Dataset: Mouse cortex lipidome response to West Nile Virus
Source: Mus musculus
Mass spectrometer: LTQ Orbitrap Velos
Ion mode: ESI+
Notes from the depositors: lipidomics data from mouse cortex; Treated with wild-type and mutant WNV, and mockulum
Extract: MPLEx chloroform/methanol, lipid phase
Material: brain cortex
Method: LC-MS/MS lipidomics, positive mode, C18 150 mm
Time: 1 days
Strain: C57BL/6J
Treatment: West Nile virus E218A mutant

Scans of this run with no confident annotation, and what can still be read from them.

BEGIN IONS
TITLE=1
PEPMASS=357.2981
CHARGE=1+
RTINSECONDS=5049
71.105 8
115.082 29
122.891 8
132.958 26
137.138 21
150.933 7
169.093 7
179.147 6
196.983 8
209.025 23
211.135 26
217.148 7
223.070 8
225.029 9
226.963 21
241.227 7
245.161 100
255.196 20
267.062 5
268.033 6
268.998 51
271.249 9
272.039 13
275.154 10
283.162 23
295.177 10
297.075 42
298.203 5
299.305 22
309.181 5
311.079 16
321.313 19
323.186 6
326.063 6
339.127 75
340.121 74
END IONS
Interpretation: Tentative composition C21H41O4+. Much of the strong signal is not assigned to this ion.

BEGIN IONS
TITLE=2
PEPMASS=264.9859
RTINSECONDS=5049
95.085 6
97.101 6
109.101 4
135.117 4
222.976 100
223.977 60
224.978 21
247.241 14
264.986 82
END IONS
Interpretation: Precursor loses C2H2O to 222.976.

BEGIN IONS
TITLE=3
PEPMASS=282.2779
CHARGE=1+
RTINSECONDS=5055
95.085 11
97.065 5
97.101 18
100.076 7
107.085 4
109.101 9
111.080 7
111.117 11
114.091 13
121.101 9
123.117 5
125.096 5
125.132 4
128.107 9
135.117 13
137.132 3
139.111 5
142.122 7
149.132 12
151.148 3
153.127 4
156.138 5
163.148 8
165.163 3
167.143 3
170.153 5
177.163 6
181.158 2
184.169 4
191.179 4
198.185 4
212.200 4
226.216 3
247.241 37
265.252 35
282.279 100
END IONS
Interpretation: A weak lead: FA 18:1 amide, C18H35NO, [M+H]+. (p = 0.53).
Fragment ions: 95.085 = C7H11+; 97.065 = C6H9O+; 97.101 = C7H13+; 100.076 = C5H10NO+; 107.085 = C8H11+; 109.101 = C8H13+; 111.080 = C7H11O+; 111.117 = C8H15+; 114.091 = C6H12NO+; 121.101 = C9H13+; 123.117 = C9H15+; 125.096 = C8H13O+; 125.132 = C9H17+; 128.107 = C7H14NO+; 135.117 = C10H15+; 137.132 = C10H17+; 139.111 = C9H15O+; 142.122 = C8H16NO+; 149.132 = C11H17+; 151.148 = C11H19+; 153.127 = C10H17O+; 156.138 = C9H18NO+; 165.163 = C12H21+; 167.143 = C11H19O+; 170.153 = C10H20NO+; 181.158 = C12H21O+; 184.169 = C11H22NO+ (C7H14 lost); 198.185 = C12H24NO+ (C6H12 lost); 212.200 = C13H26NO+ (C5H10 lost); 226.216 = C14H28NO+ (C4H8 lost); 247.241 = C18H31+ (H2O + NH3 lost); 265.252 = C18H33O+ (NH3 lost); 282.279 = C18H36NO+ precursor

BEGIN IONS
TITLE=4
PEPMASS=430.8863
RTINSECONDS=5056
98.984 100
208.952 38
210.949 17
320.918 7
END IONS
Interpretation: Likely inorganic or metal-containing ion. (p = 0.80)

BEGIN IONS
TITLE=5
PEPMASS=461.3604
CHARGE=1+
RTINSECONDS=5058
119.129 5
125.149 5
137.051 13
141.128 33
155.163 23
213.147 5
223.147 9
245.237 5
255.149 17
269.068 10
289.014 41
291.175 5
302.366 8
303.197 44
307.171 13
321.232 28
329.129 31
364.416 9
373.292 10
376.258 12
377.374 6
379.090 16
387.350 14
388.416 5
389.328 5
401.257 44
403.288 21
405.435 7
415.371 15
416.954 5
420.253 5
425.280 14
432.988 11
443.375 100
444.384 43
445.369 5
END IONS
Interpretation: Tentative composition C29H49O4+. A better scan would help confirm this. Much of the strong signal is not assigned to this ion.

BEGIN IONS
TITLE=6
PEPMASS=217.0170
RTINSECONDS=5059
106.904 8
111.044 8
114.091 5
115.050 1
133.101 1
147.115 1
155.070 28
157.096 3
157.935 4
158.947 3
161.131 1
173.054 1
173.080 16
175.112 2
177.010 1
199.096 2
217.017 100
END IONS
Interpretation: By mass alone: 111.044 C6H7O2+.

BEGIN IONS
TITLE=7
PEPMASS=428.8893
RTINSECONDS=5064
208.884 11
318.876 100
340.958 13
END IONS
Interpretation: Likely Tris(1,3-dichloro-2-propyl) phosphate, O=P(OC(CCl)CCl)(OC(CCl)CCl)OC(CCl)CCl (C9H15Cl6O4P, [M+H]+). Likely class: Organic phosphoric acids and derivatives. A better scan would help confirm this. (p = 0.75).
Chance of each structure for C9H15Cl6O4P [M+H]+: 75% Tris(1,3-dichloro-2-propyl) phosphate, O=P(OC(CCl)CCl)(OC(CCl)CCl)OC(CCl)CCl; 25% other

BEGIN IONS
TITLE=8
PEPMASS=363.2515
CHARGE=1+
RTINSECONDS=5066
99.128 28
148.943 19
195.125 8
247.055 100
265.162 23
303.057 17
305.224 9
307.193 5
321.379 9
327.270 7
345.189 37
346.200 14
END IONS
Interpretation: Tentative composition C22H35O4+. A better scan would help confirm this. Much of the strong signal is not assigned to this ion.

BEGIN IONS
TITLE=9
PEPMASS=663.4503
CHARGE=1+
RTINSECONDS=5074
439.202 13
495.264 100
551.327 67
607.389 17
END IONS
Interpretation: Likely Tris(2,4-di-tert-butylphenyl)phosphate, CC(C)(C)c1ccc(OP(=O)(Oc2ccc(C(C)(C)C)cc2C(C)(C)C)Oc2ccc(C(C)(C)C)cc2C(C)(C)C)c(C(C)(C)C)c1 (C42H63O4P, [M+H]+). Likely class: Organic phosphoric acids and derivatives. (p = 0.80).
Chance of each structure for C42H63O4P [M+H]+: 80% Tris(2,4-di-tert-butylphenyl)phosphate, CC(C)(C)c1ccc(OP(=O)(Oc2ccc(C(C)(C)C)cc2C(C)(C)C)Oc2ccc(C(C)(C)C)cc2C(C)(C)C)c(C(C)(C)C)c1; 4% tris(3,5-ditert-butylphenyl) phosphate, CC(C)(C)c1cc(OP(=O)(Oc2cc(C(C)(C)C)cc(C(C)(C)C)c2)Oc2cc(C(C)(C)C)cc(C(C)(C)C)c2)cc(C(C)(C)C)c1; 16% other
Fragment ions: 439.202 = C26H32O4P+; 495.264 = C30H40O4P+; 551.327 = C34H48O4P+; 607.389 = C38H56O4P+ (C4H8 lost)

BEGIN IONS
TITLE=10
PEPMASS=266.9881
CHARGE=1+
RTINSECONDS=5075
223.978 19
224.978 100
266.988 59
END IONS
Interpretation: Likely inorganic or metal-containing ion. (p = 0.80)

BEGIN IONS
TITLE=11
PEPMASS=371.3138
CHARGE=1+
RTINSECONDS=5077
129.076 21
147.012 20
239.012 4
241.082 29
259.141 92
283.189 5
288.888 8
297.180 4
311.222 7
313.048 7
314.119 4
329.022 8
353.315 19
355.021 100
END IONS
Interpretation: The ion is C22H43O4+. A better scan would help confirm this. Much of the strong signal is not assigned to this ion.

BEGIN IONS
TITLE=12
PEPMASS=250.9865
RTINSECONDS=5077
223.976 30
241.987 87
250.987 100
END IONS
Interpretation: Likely inorganic or metal-containing ion. (p = 0.80)

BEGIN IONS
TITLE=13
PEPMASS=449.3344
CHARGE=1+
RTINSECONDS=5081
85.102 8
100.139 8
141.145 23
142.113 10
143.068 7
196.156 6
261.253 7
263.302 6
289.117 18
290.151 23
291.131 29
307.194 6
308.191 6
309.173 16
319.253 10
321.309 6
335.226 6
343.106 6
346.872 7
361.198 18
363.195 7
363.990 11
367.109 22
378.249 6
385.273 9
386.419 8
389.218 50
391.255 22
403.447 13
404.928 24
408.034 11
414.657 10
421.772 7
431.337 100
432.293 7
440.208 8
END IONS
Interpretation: Tentative composition C26H45N2O4+. A better scan would help confirm this. Much of the strong signal is not assigned to this ion.

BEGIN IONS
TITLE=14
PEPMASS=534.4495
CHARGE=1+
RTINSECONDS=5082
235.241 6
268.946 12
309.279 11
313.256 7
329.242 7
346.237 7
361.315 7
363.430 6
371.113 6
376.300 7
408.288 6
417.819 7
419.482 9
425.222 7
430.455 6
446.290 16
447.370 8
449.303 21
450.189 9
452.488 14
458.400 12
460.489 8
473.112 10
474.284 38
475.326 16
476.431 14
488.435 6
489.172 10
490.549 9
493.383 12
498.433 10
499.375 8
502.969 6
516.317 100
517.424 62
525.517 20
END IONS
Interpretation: Tentative composition C33H60NO4+. Much of the strong signal is not assigned to this ion.

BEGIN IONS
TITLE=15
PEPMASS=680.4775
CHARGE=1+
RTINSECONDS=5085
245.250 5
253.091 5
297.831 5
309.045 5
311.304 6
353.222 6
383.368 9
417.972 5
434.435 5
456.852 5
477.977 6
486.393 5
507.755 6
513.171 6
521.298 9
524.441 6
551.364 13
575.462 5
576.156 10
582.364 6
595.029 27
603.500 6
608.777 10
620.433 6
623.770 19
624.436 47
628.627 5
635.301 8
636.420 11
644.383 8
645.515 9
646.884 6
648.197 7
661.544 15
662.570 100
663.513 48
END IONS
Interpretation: Tentative composition C42H67NO4P+. This ion alone may not settle the call. Much of the strong signal is not assigned to this ion.

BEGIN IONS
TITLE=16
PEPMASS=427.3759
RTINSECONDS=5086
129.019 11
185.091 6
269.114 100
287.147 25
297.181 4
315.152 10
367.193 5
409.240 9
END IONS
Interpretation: The ion is C26H51O4+. A better scan would help confirm this. Much of the strong signal is not assigned to this ion.
